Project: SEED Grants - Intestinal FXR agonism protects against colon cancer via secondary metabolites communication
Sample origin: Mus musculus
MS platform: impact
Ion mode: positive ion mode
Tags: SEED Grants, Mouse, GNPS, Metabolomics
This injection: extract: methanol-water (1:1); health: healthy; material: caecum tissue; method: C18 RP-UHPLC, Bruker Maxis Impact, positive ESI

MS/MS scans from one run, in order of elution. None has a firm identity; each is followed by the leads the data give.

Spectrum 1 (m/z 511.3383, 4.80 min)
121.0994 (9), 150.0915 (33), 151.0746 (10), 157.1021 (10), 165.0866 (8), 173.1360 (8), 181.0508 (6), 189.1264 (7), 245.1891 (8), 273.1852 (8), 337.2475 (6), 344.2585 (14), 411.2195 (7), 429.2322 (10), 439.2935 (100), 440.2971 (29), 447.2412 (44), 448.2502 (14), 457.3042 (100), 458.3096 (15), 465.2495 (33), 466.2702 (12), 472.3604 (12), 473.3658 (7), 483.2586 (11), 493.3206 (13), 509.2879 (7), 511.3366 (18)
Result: Ion formula probably C27H47N2O7+. This scan alone may not settle the call. (p = 0.76).
Peaks:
- 511.3366 C27H47N2O7+ precursor
- 457.3042 C27H41N2O4+
- 439.2935 C27H39N2O3+
- 344.2585 C22H34NO2+
- 337.2475 C19H33N2O3+
- 273.1852 C18H25O2+
- 245.1891 C17H25O+
- 189.1264 C13H17O+
- 165.0866 C5H13N2O4+
- 151.0746 C9H11O2+
- 150.0915 C9H12NO+

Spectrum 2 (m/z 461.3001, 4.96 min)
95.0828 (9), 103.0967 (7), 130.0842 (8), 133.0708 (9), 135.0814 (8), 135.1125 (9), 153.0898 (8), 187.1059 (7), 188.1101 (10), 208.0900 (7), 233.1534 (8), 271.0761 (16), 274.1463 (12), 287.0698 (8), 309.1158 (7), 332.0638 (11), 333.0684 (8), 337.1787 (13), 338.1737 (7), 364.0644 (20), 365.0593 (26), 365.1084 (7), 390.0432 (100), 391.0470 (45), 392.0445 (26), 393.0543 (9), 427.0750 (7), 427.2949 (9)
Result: Ion formula probably C26H41N2O5+. This scan alone may not settle the call. Some main peaks are unassigned, so the spectrum may be mixed.

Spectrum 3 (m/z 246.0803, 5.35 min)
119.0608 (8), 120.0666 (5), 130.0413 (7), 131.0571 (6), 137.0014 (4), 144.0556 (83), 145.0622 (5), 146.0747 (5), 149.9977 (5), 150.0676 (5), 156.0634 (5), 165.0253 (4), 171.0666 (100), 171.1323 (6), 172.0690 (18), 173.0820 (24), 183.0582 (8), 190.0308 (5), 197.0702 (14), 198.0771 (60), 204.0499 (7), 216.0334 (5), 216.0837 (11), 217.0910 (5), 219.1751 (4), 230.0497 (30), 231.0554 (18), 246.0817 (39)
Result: C11H12N5S+; most likely C11H11N5S as [M+H]+. No structure assigned. (p = 0.88).
Peaks:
- 246.0817 C11H12N5S+ precursor
- 230.0497 C10H8N5S+
- 216.0334 C9H6N5S+
- 198.0771 C10H8N5+
- 173.0820 C9H9N4+
- 171.0666 C9H7N4+
- 144.0556 C8H6N3+
- 119.0608 C7H7N2+
